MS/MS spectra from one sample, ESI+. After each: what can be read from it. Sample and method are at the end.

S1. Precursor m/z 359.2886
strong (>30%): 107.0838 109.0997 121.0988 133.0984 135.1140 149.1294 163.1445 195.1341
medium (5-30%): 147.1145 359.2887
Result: Formula candidates: C19H39N2O4+, score 0.34. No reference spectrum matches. RT 9.8 min.

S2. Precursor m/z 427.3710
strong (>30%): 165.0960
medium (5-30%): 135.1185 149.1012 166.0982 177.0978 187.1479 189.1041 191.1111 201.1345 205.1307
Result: Fragments with one fitting formula: 135.1185 C10H15+. No confident formula. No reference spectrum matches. RT 12.2 min.

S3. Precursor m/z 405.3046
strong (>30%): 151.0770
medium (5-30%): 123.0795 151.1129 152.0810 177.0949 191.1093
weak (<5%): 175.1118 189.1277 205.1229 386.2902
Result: Tentatively 11'-Carboxy-gamma-chromanol, Cc1c(O)cc2c(c1C)OC(C)(CCCC(C)CCCC(C)CCC(=O)O)CC2 or a related isomer (C25H40O4, [M+H]+). RT 11.1 min.
Structure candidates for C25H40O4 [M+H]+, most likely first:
11'-Carboxy-gamma-chromanol, Cc1c(O)cc2c(c1C)OC(C)(CCCC(C)CCCC(C)CCC(=O)O)CC2, p=67%
not listed, p=33%
Assigned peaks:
123.0795: C8H11O+
151.0770: C9H11O2+
151.1129: C10H15O+
175.1118: C12H15O+
189.1277: C13H17O+
205.1229: C13H17O2+

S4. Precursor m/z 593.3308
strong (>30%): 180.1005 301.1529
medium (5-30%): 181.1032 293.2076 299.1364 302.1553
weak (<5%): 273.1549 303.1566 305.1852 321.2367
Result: The ion is C33H45N4O6+. This scan alone may not settle the call. RT 9.7 min.
Assigned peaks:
293.2076: C13H29N2O5+

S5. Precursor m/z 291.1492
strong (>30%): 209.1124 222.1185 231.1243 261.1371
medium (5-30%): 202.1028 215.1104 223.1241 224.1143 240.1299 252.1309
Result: Losses from the precursor: CH2O to 261.1371. No confident formula. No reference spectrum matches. RT 8.9 min.

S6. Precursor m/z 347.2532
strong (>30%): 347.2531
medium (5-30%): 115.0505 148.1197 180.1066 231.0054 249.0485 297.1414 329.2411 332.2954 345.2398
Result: Ion formula probably C20H36NaO3+. This ion alone may not settle the call. Some main peaks are unassigned, so the spectrum may be mixed. RT 9.7 min.

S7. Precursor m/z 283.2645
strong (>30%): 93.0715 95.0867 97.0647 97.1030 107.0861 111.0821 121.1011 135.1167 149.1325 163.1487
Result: Ion formula probably C18H35O2+. This scan alone may not settle the call. RT 10.7 min.
Assigned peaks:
93.0715: C7H9+
95.0867: C7H11+
97.0647: C6H9O+
97.1030: C7H13+
107.0861: C8H11+
111.0821: C7H11O+
121.1011: C9H13+
135.1167: C10H15+
149.1325: C11H17+

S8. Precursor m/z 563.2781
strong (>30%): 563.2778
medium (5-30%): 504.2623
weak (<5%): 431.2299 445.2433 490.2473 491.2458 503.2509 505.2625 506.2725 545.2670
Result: Losses from the precursor: H2O to 545.2670. Formula candidates: C25H43N2O12+, score 0.13. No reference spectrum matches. RT 11.5 min.

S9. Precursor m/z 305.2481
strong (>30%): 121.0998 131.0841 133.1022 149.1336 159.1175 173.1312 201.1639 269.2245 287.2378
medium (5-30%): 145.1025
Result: C20H33O2+; most likely C20H32O2 as [M+H]+. No structure assigned. RT 10.8 min.
Assigned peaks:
121.0998: C9H13+
131.0841: C10H11+
133.1022: C10H13+
145.1025: C11H13+
149.1336: C11H17+
159.1175: C12H15+
173.1312: C13H17+
201.1639: C15H21+
269.2245: C20H29+
287.2378: C20H31O+

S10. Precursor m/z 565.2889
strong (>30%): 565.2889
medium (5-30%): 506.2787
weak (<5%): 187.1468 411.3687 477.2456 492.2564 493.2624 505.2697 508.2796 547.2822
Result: Losses from the precursor: H2O to 547.2822, C2H4O2 to 505.2697. Formula candidates: C29H45N2O7S+, score 0.09. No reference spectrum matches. RT 11.2 min.

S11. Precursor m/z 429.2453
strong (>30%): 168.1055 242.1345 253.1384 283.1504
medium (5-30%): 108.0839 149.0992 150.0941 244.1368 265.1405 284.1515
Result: No confident formula. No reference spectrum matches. RT 9.0 min.

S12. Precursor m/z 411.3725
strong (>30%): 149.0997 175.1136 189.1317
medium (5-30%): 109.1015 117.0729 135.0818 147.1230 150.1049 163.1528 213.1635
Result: No confident formula. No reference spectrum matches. RT 9.1 min.

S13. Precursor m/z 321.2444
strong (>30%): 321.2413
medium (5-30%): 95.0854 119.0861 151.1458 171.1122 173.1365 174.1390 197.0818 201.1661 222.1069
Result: The ion is C20H33O3+. This scan alone may not settle the call. RT 10.7 min.

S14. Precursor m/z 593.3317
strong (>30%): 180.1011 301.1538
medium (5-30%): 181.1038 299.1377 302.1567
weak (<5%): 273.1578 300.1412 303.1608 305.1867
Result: The ion is C33H45N4O6+. This scan alone may not settle the call. RT 9.6 min.
Assigned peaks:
180.1011: C10H14NO2+

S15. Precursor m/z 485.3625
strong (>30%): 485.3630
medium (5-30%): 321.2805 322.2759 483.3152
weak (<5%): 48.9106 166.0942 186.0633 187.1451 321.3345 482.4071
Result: Ion formula probably C31H49O4+. RT 10.6 min.

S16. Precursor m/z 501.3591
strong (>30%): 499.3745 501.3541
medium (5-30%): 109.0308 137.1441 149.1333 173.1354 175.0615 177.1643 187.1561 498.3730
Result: Fragments with one fitting formula: 149.1333 C11H17+. No confident formula. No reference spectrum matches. RT 9.4 min.

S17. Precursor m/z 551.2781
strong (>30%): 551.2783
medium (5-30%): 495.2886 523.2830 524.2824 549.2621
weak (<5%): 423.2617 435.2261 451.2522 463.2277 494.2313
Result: Losses from the precursor: CO to 523.2830. Formula candidates: C28H43N2O7S+, score 0.08. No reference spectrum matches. RT 11.6 min.

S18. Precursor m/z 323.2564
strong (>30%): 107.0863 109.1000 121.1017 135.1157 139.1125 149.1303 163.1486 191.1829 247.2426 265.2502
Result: Ion formula probably C18H36NaO3+. RT 10.3 min.
Structure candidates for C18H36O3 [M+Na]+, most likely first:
18-hydroxyoctadecanoic acid, O=C(O)CCCCCCCCCCCCCCCCCO, p=24%
10(S)-Hydroxyoctadecanoic acid, CCCCCCCCC(O)CCCCCCCCC(=O)O, p=11%
9-hydroxy-octadecanoate, CCCCCCCCCC(O)CCCCCCCC(=O)O, p=4%
11-Hydroxystearic acid, CCCCCCCC(O)CCCCCCCCCC(=O)O, p=4%
not listed, p=57%
Assigned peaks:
107.0863: C8H11+
121.1017: C9H13+
139.1125: C9H15O+
163.1486: C12H19+

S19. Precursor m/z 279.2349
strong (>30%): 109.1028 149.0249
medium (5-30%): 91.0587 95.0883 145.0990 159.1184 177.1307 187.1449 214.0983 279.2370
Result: Ion formula probably C18H31O2+. This scan alone may not settle the call. Some main peaks are unassigned, so the spectrum may be mixed. RT 11.2 min.

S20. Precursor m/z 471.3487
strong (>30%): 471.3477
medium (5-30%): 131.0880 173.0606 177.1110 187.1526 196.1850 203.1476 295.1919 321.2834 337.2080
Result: Ion formula probably C30H47O4+. RT 10.9 min.

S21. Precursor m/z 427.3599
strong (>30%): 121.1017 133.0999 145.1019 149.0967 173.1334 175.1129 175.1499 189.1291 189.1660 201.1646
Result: C29H47O2+; most likely C29H46O2 as [M+H]+. No structure assigned. RT 9.4 min.
Assigned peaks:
121.1017: C9H13+
133.0999: C10H13+
145.1019: C11H13+
149.0967: C10H13O+
173.1334: C13H17+
175.1129: C12H15O+
175.1499: C13H19+
189.1291: C13H17O+
189.1660: C14H21+
201.1646: C15H21+

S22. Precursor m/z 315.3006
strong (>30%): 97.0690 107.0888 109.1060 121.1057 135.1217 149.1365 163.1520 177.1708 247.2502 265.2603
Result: No confident formula. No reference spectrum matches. RT 12.0 min.

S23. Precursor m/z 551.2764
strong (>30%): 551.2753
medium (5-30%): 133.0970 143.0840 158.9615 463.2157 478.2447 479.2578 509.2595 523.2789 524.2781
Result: Losses from the precursor: CO to 523.2789. No confident formula. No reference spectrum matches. RT 11.4 min.

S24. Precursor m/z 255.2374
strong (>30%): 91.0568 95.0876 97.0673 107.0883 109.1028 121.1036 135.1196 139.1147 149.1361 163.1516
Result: No confident formula. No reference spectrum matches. RT 9.1 min.

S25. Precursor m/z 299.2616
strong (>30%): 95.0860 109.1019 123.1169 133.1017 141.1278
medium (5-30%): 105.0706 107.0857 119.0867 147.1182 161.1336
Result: [M+H]+ of C18H34O3; best candidate, uncertain: 10-Oxooctadecanoic acid, CCCCCCCCC(=O)CCCCCCCCC(=O)O. This scan alone may not settle the call. RT 10.7 min.
Structure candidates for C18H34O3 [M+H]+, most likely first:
10-Oxooctadecanoic acid, CCCCCCCCC(=O)CCCCCCCCC(=O)O, p=57%
FA 18:1+1O, CCCCCCCCC1OC1CCCCCCCC(=O)O, p=3%
not listed, p=40%
Assigned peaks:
95.0860: C7H11+
105.0706: C8H9+
107.0857: C8H11+
109.1019: C8H13+
119.0867: C9H11+
123.1169: C9H15+
133.1017: C10H13+
141.1278: C9H17O+
147.1182: C11H15+
161.1336: C12H17+

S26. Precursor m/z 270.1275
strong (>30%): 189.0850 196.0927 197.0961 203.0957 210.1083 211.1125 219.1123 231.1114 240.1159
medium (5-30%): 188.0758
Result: Losses from the precursor: CH2O to 240.1159, C2H4O2 to 210.1083. Formula candidates: C12H20N3O2S+, score 0.23. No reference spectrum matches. RT 10.1 min.

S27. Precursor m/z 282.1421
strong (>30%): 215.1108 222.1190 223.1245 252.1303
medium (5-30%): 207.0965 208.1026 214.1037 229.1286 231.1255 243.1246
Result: Losses from the precursor: CH2O to 252.1303, C2H4O2 to 222.1190. Formula candidates: C14H18F2N3O+, score 0.28. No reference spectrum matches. RT 11.5 min.

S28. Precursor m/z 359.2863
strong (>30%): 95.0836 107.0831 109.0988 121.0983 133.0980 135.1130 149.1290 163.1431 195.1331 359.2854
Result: Formula candidates: C19H39N2O4+, score 0.24. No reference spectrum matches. RT 10.0 min.

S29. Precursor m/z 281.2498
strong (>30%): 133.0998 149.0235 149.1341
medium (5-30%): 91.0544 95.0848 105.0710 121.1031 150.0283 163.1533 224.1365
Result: Fragments with one fitting formula: 149.1341 C11H17+, 121.1031 C9H13+. No confident formula. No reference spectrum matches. RT 11.0 min.

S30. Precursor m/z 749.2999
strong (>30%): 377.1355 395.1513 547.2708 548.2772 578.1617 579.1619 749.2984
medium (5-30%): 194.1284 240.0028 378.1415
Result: Tentatively CC(=CCOc1c2c(cc3occc13)OC1(C=C2)OC(CCC(C)=CCOc2c3ccoc3cc3oc(=O)ccc23)C(C)(C)O1)CCC(O)C(C)(C)O or a related isomer (C42H46O11, [M+Na]+). RT 10.9 min.
Structure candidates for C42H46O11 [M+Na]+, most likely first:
CC(=CCOc1c2c(cc3occc13)OC1(C=C2)OC(CCC(C)=CCOc2c3ccoc3cc3oc(=O)ccc23)C(C)(C)O1)CCC(O)C(C)(C)O, p=37%
Paradisin A, CC(=CCOc1c2ccoc2cc2oc(=O)ccc12)CCC(OC(C)(C)C(O)CCC(C)=CCOc1c2ccoc2cc2oc(=O)ccc12)C(C)(C)O, p=19%
CC(=CCOc1c2c(cc3ccoc13)OC1(C=C2)OC(CCC(C)=CCOc2c3ccoc3cc3oc(=O)ccc23)C(C)(C)O1)CCC(O)C(C)(C)O, p=4%
not listed, p=40%

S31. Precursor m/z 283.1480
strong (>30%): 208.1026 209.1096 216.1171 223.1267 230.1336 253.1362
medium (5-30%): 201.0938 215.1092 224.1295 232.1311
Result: Losses from the precursor: CH2O to 253.1362, C2H4O2 to 223.1267. Formula candidates: C14H23N2O2S+, score 0.08. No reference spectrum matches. RT 11.2 min.

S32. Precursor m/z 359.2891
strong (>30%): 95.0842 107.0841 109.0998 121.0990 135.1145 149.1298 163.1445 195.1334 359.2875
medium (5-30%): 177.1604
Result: Formula candidates: C19H39N2O4+, score 0.89. Top candidate: [M+H]+ of C19H38N2O4. Assuming C19H39N2O4+: fragment formulas: 195.1334 C7H19N2O4+, 177.1604 C8H21N2O2+, 163.1445 C7H19N2O2+, 149.1298 C6H17N2O2+, 135.1145 C5H15N2O2+, 121.0990 C4H13N2O2+, 109.0998 C8H13+, 107.0841 C8H11+, 95.0842 C7H11+. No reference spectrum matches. RT 9.8 min.

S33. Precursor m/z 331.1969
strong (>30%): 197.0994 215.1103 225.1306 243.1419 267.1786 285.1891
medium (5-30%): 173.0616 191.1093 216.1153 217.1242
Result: Losses from the precursor: CH2O2 to 285.1891, CH2O2 + H2O to 267.1786. No confident formula. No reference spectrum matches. RT 8.6 min.

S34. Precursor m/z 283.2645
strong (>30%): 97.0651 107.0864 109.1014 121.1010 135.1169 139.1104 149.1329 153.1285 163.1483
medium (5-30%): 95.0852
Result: Ion formula probably C18H35O2+. This scan alone may not settle the call. RT 10.7 min.
Assigned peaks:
95.0852: C7H11+
97.0651: C6H9O+
107.0864: C8H11+
109.1014: C8H13+
121.1010: C9H13+
135.1169: C10H15+
139.1104: C9H15O+
149.1329: C11H17+
153.1285: C10H17O+

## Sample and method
Organism or sample type: Homo sapiens
Acquired on: maXis
Study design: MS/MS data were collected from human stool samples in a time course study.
Material: stool
Method: maXis instrument, MS/MS
Data set: Human Stool Study from Human Stool
Keywords: Human, Time Course, Stool
